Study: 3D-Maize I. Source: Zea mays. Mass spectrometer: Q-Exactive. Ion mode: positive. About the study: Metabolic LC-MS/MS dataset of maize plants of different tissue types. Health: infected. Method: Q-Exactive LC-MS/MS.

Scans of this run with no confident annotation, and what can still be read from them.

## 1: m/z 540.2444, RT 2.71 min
strong (>30%): 332.1126 [C17H18NO6+] 237.1119 [C13H17O4+] 219.1013 [C13H15O3+] 360.1076
medium (5-30%): 333.1157 187.0753 [C12H11O2+] 167.0704 [C9H11O3+] 238.1154 159.0804 [C11H11O+] 317.0895 [C16H15NO6+•] 207.1050 [C15H13N+•] 137.0598 [C8H9O2+] 361.1125 175.0753 [C11H11O2+] 151.0388 [C8H7O3+] 220.1084 189.0938
weak (<5%): 85.0298
Call: The ion is C26H38NO11+. This scan alone may not settle the call. Estimated probability 0.93.

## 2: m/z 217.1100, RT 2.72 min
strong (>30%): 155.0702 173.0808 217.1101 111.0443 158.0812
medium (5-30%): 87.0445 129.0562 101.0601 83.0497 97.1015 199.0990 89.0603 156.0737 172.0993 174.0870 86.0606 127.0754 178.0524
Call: Mass differences fit H2O to 199.0990. Small ions: 97.1015 C7H13+, 86.0606 C4H8NO+, 83.0497 C5H7O+.

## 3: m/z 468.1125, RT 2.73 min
strong (>30%): 169.0471 [C6H10NaO4+] 437.0932 [C17H20NNaO11+•] 246.0374 [C10H9NNaO5+]
medium (5-30%): 185.0422 [C6H10NaO5+] 307.1565 141.0540 [C7H9O3+] 213.0398 [C9H9O6+] 214.0474 [C10H9NNaO3+] 438.1035 305.1411 155.0337 [C7H7O4+] 197.0442 [C9H9O5+] 170.0519 127.0398 [C6H7O3+]
weak (<5%): 259.0456 153.0174 230.0441 247.0435
Call: Likely formula C18H23NO12 ([M+Na]+, ion C18H23NNaO12+). This ion alone may not settle the call. Estimated probability 0.83.

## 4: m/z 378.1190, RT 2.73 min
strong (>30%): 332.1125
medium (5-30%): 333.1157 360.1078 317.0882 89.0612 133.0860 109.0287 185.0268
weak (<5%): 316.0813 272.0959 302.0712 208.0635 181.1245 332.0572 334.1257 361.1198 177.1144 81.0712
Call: Small ions: 109.0287 C6H5O2+. Candidate ion formulas, none certain: C18H19F2N3O2P+, score 0.51. If right, neutral C18H18F2N3O2P, [M+H]+.

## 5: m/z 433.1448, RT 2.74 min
strong (>30%): 166.0499 [C8H8NO3+]
medium (5-30%): 194.0448 [C9H8NO4+] 208.0603 [C10H10NO4+] 167.0534 155.0703 [C8H11O3+] 226.0707 [C10H12NO5+] 149.0473
weak (<5%): 195.0513 [C6H11O7+] 165.0420 127.0390 123.0443 95.0495 196.0606 138.0547 109.0288 120.0447 137.0598 85.0290
Call: Ion formula probably C17H25N2O11+. Estimated probability 0.63.

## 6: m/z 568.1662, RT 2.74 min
strong (>30%): 181.0494 [C9H9O4+] 166.0498 [C8H8NO3+]
medium (5-30%): 138.0549 [C7H8NO2+] 182.0529 194.0447 [C9H8NO4+] 199.0631 167.0554 155.0722
weak (<5%): 325.0916 [C15H17O8+] 110.0603 [C6H8NO+] 140.0470 127.0405 343.1020 81.0340 109.0298 123.0443 139.0587 85.0291
Call: Ion formula probably C25H30NO14+. Estimated probability 0.54.

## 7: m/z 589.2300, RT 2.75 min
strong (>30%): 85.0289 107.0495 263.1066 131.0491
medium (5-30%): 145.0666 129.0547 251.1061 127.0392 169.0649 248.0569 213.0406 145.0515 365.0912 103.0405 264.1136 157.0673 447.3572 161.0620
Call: Small ions: 129.0547 C6H9O3+, 127.0392 C6H7O3+, 107.0495 C7H7O+, 85.0289 C4H5O2+.

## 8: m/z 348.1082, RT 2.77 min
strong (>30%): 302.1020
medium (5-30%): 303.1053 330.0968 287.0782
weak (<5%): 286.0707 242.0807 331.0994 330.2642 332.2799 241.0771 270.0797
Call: Candidate ion formulas, none certain: C17H18NO7+, score 0.96. If right, neutral C17H17NO7, [M+H]+. Under C17H18NO7+: peaks explained: 330.0968 C17H16NO6+, 302.1020 C16H16NO5+, 286.0707 C15H12NO5+.

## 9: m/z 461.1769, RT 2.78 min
strong (>30%): 166.0499 [C8H8NO3+]
medium (5-30%): 195.0524 [C9H9NO4+•] 194.0449 [C9H8NO4+] 301.0705 [C16H13O6+ (loss of C3H16N2O5)] 167.0535 208.0637 [C13H8N2O+•] 127.0393 [C6H7O3+] 385.0999 109.0289 [C6H5O2+] 226.0713 [C10H12NO5+] 180.0654 [C9H10NO3+] 165.0425 138.0567 265.1445 [C15H21O4+ (loss of C4H8N2O7)] 196.0618 [C9H10NO4+]
weak (<5%): 85.0298 97.0300 81.0350
Call: Likely formula C19H25NO11 ([M+NH4]+, ion C19H29N2O11+). Estimated probability 0.81.

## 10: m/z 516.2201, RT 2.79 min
strong (>30%): 516.2200 [precursor] 232.0706 [C11H13NaO4+•]
medium (5-30%): 306.1309 [C14H21NNaO5+] 247.0946 [C12H16NaO4+] 233.0751 276.1208 [C13H19NNaO4+] 127.0408
weak (<5%): 166.0520 97.0294 [C5H5O2+] 133.0870 [C6H13O3+] 307.1385 [C13H23O8+] 217.0487 137.0609 [C8H9O2+] 201.0565 262.1069 [C14H16NO4+] 131.0715 167.0720 145.0510
Call: Likely formula C25H35NO9 ([M+Na]+, ion C25H35NNaO9+). Likely class: Benzene and substituted derivatives. Estimated probability 0.89.
Chance of each structure for C25H35NO9 [M+Na]+: COc1cc(C(NCCO)C(CO)Oc2c(OC)cc(C=CCO)cc2OC)cc(OC)c1OC (44%) | COc1cc(C(C(CO)Oc2c(OC)cc(C=CCO)cc2OC)N(C)CCO)cc(OC)c1O (in silico) (4%) | something else (52%)

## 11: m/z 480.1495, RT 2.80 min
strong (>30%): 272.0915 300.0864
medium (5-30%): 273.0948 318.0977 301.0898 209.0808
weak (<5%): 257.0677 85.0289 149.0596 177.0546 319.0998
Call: Mass differences fit C6H10O5 to 318.0977, C6H12O6 to 300.0864. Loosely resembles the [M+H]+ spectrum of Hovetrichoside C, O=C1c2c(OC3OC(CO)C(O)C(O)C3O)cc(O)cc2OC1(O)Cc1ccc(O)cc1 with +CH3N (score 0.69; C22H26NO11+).

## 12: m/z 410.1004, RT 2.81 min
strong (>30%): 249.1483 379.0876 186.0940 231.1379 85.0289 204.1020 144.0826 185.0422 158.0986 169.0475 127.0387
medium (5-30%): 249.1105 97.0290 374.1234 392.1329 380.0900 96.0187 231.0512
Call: Mass differences fit HCl to 374.1234. Small ions: 97.0290 C5H5O2+, 85.0289 C4H5O2+.

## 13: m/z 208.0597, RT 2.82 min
strong (>30%): 149.0616 121.0650 [C8H9O+ (loss of C2HNO3)] 149.0489 165.0421 [C8H7NO3+•] 120.0447 [C7H6NO+ (loss of C3H4O3)] 166.0498 [C8H8NO3+ (loss of C2H2O)] 177.0549 95.0496 [C6H7O+ (loss of C4H3NO3)] 106.0417 [C7H6O+•] 91.0547 [C7H7+ (loss of C3H3NO4)] 125.0599 [C7H9O2+ (loss of C3HNO2)] 147.0441 [C9H7O2+ (loss of CH3NO2)]
medium (5-30%): 180.0679 150.0187 [C7H4NO3+ (loss of C3H6O)] 175.0392 119.0507 93.0704 [C7H9+ (loss of C3HNO4)] 153.0910
Call: Ion formula probably C10H10NO4+. This spectrum alone may not be enough to confirm it. Estimated probability 0.62.

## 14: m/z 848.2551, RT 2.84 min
strong (>30%): 166.0499 [C8H8NO3+] 194.0449 [C9H8NO4+]
medium (5-30%): 226.0710 [C10H12NO5+] 208.0604 [C10H10NO4+] 167.0535 195.0499
weak (<5%): 149.0472 109.0288 [C6H5O2+] 127.0392 165.0443 227.0741 120.0460 123.0457 138.0566 151.0410 95.0506 209.0668 137.0613
Call: Likely formula C17H21NO11 ([2M+NH4]+, ion C34H46N3O22+). This ion alone may not settle the call. Estimated probability 0.81.

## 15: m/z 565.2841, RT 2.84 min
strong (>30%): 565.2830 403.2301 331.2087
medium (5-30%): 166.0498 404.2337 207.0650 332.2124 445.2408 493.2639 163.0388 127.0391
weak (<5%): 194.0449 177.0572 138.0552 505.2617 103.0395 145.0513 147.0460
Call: Small ions: 145.0513 C7H5N4+, 138.0552 C7H8NO2+, 127.0391 C6H7O3+, 103.0395 C4H7O3+.

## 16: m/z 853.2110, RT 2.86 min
strong (>30%): 407.0821 169.0471 [C6H10NaO4+]
medium (5-30%): 408.0854 213.0369 [C7H10NaO6+] 259.0422 185.0421 [C6H10NaO5+] 141.0522 [C5H10NaO3+] 438.0997 [C26H16NO6+]
weak (<5%): 216.0265 [C9H7NNaO4+] 214.0470 [C10H9NNaO3+] 407.0305 170.0530 409.0898 156.0410 197.0455 125.0226 155.0335 407.0061
Call: Likely formula C17H21NO11 ([2M+Na]+, ion C34H42N2NaO22+). This ion alone may not settle the call. Estimated probability 0.87.

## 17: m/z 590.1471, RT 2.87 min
strong (>30%): 590.1476 [precursor]
medium (5-30%): 248.0528 [C10H11NNaO5+] 365.0846 [C15H18NaO9+] 231.1379 [C15H19O2+] 131.0495 [C9H7O+] 127.0407 85.0298
weak (<5%): 145.0513 163.0771 147.0458 161.0621 230.0460 [C12H8NO4+] 249.1513 [C18H19N+•] 97.0297 249.0589 131.0710 [C6H11O3+] 103.0402 89.0608 [C4H9O2+]
Call: Likely formula C25H29NO14 ([M+Na]+, ion C25H29NNaO14+). Estimated probability 0.77.

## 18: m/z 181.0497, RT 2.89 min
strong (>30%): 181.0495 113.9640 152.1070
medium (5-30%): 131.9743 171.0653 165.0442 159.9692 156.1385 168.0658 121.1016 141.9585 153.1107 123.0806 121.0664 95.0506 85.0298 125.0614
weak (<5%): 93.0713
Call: Ion formula probably C9H9O4+. This scan alone may not settle the call. Much of the strong signal is not assigned to this ion.

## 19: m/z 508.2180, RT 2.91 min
strong (>30%): 237.0757 [C12H13O5+]
medium (5-30%): 209.0808 [C11H13O4+] 191.0703 [C11H11O3+] 177.0546 [C10H9O3+] 149.0598 [C9H9O2+] 238.0791 151.0390 [C8H7O3+] 223.0600 [C11H11O5+] 148.0519 181.0859 [C10H13O3+] 121.0650 [C8H9O+] 302.1019 [C16H16NO5+] 162.0311 210.0859 131.0493 [C9H7O+] 163.0753 [C10H11O2+] 152.0706 [C8H10NO2+]
weak (<5%): 192.0745
Call: Likely formula C25H30O10 ([M+NH4]+, ion C25H34NO10+). Estimated probability 0.80.

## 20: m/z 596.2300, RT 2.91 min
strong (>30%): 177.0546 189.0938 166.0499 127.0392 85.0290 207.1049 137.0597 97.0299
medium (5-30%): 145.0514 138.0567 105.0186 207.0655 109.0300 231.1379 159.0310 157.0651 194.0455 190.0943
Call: Small ions: 145.0514 C7H5N4+, 127.0392 C6H7O3+, 105.0186 C3H5O4+, 85.0290 C4H5O2+.

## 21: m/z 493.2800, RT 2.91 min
strong (>30%): 493.2820 [precursor] 209.0808 [C11H13O4+]
medium (5-30%): 265.0859 [C17H13O3+] 149.0597 [C9H9O2+] 155.1178 [C8H15N2O+] 177.0548 [C10H9O3+] 181.0886 [C13H11N+•] 251.0700 [C16H11O3+] 98.0969 [C6H12N+] 119.0495 [C8H7O+] 331.0811 153.0911 [C9H13O2+] 268.0820 89.0602 124.0395 [C6H6NO2+] 229.2024 [C11H25N4O+] 120.0576 [C8H8O+•] 121.0654 [C8H9O+]
Call: Tentatively O=C1C2c3cc(ccc3OC2c2ccc(O)cc2)C2CC(O)=NCCCN1CCCCNCCCN2 or a related isomer (C28H36N4O4, [M+H]+). This scan alone may not settle the call. Estimated probability 0.50.
Chance of each structure for C28H36N4O4 [M+H]+: O=C1C2c3cc(ccc3OC2c2ccc(O)cc2)C2CC(O)=NCCCN1CCCCNCCCN2 (28%) | O=C1CC2NCCCNCCCCN(CCCN1)C(=O)C=Cc1ccc(O)c(c1)Oc1ccc2cc1 (10%) | O=C1CC2NCCCNCCCCN(CCCN1)C(=O)C1c3c(cccc32)OC1c1ccc(O)cc1 (9%) | O=C1CC2NCCCCNCCCN(CCCN1)C(=O)C1c3cc2ccc3OC1c1ccc(O)cc1 (5%) | something else (48%)

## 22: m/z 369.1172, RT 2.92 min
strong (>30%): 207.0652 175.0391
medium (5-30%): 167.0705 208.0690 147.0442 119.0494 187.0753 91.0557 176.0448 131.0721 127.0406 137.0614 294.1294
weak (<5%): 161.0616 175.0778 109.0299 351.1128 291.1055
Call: Mass differences fit C6H10O5 to 207.0652. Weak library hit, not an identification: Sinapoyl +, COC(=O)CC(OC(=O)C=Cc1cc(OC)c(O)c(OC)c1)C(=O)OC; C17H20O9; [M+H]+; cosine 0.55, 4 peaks.

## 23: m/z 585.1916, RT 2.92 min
strong (>30%): 181.0495 [C9H9O4+]
medium (5-30%): 182.0530 199.0602 [C9H11O5+] 155.0725 325.0912 [C15H17O8+]
weak (<5%): 343.1023 [C15H19O9+] 181.0277 109.0300 140.0484 224.0588 127.0407 151.0410 347.1022 81.0350
Call: Likely formula C25H29NO14 ([M+NH4]+, ion C25H33N2O14+). This ion alone may not settle the call. Estimated probability 0.72.

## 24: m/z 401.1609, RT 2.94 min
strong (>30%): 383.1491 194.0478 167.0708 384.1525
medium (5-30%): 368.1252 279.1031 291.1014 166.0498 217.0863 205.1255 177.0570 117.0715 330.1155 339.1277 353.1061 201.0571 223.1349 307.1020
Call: Likely calcium adduct ion: CaC17H28N3O4Na+. Estimated probability 0.55.

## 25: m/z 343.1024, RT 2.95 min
strong (>30%): 181.0495 [C9H9O4+ (loss of C6H10O5)]
medium (5-30%): 273.1669 155.0705 [C8H11O3+ (loss of C7H8O6)] 182.0529 140.0469 81.0342 [C5H5O+] 137.0594 [C8H9O2+]
weak (<5%): 97.0298 325.0990 199.0631 85.0298 109.0298 171.0671 202.1108 181.0269 81.0712 123.1179
Call: Ion formula probably C15H19O9+. This spectrum alone may not be enough to confirm it. Estimated probability 0.56.
Chance of each structure for C15H20O10 [M+H-H2O]+: COc1cc(C(=O)OCC2OC(O)C(O)C(O)C2O)cc(OC)c1O (20%) | Benzoic acid + 1O, 2MeO, O-Hex, COc1cc(C(=O)OC2OC(CO)C(O)C(O)C2O)cc(OC)c1O (3%) | something else (77%)
